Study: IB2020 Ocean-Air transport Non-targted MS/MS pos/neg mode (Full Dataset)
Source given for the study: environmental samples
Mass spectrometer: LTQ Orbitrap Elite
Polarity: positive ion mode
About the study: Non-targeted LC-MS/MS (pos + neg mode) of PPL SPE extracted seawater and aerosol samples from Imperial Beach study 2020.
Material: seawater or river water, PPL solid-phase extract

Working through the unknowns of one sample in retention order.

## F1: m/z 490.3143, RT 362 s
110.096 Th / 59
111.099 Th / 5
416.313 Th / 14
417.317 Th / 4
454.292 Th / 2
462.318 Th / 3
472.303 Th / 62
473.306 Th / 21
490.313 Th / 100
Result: Precursor loses H2O to 472.303, C2H2O3 to 416.313. Tentative composition C28H44NO6+. Estimated probability 0.62.
Ranked candidates for C28H43NO6 [M+H]+: Borrelidin, CC1CC(C)CC(C)C(O)C(C#N)=CC=CCC(C2CCCC2C(=O)O)OC(=O)CC(O)C(C)C1: 0.18; none of these: 0.82

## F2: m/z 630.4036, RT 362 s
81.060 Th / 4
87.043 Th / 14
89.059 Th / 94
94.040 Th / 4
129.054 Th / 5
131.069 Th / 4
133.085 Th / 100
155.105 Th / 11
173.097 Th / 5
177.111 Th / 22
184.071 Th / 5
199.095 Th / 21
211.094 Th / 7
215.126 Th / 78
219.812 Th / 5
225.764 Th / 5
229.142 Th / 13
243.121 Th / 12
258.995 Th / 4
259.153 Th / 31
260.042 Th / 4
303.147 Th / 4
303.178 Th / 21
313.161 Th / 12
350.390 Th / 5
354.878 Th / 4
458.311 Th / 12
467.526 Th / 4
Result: C29H60NO13+; most likely C29H56O13 as [M+NH4]+. No structure assigned. This scan alone may not settle the call. Estimated probability 0.89.

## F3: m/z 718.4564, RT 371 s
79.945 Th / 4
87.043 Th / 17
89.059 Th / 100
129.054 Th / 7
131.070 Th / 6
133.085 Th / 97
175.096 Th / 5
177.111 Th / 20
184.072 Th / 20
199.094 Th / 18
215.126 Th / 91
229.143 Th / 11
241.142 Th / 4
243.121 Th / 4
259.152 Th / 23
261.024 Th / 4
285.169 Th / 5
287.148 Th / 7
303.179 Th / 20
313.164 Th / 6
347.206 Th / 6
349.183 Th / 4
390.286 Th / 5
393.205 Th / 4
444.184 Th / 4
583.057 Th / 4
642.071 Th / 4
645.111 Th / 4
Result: C33H68NO15+; most likely C33H64O15 as [M+NH4]+. No structure assigned. Estimated probability 0.87.

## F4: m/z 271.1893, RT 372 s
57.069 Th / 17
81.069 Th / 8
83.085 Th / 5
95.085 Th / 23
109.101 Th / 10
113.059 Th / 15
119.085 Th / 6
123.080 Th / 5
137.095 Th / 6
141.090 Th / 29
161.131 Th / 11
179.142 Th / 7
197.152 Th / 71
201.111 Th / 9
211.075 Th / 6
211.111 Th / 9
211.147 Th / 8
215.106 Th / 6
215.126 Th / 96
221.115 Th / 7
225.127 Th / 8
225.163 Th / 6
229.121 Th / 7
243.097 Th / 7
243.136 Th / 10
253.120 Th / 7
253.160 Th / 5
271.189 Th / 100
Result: Precursor loses C4H8 to 215.126. Fragment formulas: 215.126 C11H19O4+, 197.152 C12H21O2+. C15H27O4+; most likely C15H26O4 as [M+H]+. No structure assigned. Estimated probability 0.83.

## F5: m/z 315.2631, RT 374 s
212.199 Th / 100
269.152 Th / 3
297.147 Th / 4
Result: Likely 2-[3-(decanoylamino)propyl-dimethylazaniumyl]acetate, CCCCCCCCCC(=O)NCCC[N+](C)(C)CC(=O)[O-] (C17H34N2O3, [M+H]+). Estimated probability 0.72.
Ranked candidates for C17H34N2O3 [M+H]+: 2-[3-(decanoylamino)propyl-dimethylazaniumyl]acetate, CCCCCCCCCC(=O)NCCC[N+](C)(C)CC(=O)[O-]: 0.72; none of these: 0.28

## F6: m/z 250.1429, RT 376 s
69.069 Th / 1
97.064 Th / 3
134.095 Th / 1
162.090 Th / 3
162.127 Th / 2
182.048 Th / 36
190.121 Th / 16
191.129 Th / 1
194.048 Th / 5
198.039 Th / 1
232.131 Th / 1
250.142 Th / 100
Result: Precursor loses C2H4O2 to 190.121. Ion formula C14H20NO3+; adduct and structure open.

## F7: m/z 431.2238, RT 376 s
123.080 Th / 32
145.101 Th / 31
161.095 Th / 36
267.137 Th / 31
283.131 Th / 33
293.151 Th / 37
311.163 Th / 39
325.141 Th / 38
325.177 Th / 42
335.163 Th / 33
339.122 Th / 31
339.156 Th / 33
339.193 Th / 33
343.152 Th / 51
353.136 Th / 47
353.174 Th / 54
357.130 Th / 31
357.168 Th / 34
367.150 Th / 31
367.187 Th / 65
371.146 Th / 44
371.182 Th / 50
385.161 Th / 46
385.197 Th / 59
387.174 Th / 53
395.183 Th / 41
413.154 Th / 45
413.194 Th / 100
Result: Tentative composition C19H36NaO9+. This ion alone may not settle the call.

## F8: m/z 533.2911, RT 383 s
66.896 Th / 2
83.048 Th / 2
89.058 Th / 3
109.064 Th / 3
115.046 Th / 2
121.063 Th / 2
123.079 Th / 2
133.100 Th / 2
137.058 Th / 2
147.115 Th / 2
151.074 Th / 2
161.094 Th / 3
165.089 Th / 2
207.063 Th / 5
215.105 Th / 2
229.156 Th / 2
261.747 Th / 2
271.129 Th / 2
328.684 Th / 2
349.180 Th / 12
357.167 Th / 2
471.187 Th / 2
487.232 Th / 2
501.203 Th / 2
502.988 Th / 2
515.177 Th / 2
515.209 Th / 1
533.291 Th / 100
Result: C24H46NaO11+; most likely C24H46O11 as [M+Na]+. No structure assigned. This ion alone may not settle the call. Estimated probability 0.73.

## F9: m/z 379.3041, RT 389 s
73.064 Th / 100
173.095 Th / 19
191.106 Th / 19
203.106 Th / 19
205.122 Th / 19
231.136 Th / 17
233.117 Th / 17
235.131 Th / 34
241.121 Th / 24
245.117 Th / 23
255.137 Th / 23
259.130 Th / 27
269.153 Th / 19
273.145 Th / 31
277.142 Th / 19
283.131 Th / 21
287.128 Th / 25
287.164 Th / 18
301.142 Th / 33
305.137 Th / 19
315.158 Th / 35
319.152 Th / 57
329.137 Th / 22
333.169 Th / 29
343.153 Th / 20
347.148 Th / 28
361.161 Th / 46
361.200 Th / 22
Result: Tentative composition C20H43O6+. The call may need more than this one scan.

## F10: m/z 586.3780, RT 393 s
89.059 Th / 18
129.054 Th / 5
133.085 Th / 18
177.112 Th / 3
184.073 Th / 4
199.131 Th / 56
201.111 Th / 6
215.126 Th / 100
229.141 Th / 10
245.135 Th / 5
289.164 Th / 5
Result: Fragments: 215.126 C11H19O4+, 199.131 C11H19O3+. C27H56NO12+; most likely C27H52O12 as [M+NH4]+. No structure assigned. Estimated probability 0.84.

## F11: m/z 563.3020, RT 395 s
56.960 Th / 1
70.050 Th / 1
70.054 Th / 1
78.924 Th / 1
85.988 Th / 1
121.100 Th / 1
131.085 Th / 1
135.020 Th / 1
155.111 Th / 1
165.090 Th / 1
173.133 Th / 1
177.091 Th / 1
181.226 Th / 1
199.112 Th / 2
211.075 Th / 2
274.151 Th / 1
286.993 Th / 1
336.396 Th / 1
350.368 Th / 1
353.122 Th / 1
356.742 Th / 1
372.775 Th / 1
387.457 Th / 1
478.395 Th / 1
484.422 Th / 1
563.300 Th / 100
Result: Ion formula C25H48NaO12+; adduct and structure open. This ion alone may not settle the call.

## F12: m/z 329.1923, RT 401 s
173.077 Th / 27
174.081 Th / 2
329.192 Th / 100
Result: Tentative composition C15H30NaO6+. Estimated probability 0.85.

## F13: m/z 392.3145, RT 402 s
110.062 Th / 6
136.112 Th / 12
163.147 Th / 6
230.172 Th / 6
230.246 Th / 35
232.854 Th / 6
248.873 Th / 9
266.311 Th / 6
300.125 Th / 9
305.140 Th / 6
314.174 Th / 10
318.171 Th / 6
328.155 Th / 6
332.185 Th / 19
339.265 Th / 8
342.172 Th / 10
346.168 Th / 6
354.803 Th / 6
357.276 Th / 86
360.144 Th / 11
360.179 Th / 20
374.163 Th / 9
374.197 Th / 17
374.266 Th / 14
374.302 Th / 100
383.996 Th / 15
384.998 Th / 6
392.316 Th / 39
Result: Precursor loses H2O to 374.302, H2O + NH3 to 357.276. Fragments: 374.302 C24H40NO2+, 357.276 C24H37O2+, 339.265 C24H35O+, 230.246 C14H32NO+, 163.147 C12H19+, 136.112 C9H14N+. C24H42NO3+; most likely C24H41NO3 as [M+H]+. No structure assigned. Estimated probability 0.90.

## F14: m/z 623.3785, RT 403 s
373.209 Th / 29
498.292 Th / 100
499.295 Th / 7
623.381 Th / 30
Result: Assigned ions: 498.292 C28H40N3O5+, 373.209 C21H29N2O4+. Tentative composition C35H51N4O6+. Estimated probability 0.57.

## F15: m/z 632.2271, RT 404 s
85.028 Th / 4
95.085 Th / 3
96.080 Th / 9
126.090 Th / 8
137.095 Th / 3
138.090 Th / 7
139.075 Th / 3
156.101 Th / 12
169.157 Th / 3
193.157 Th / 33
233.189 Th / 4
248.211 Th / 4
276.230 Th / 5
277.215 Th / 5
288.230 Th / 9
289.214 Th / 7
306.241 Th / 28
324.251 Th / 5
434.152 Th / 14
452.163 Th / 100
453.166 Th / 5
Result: Precursor loses C6H12O6 to 452.163. Small ions: 156.101 C8H14NO2+, 126.090 C7H12NO+, 96.080 C6H10N+. No confident formula. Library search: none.
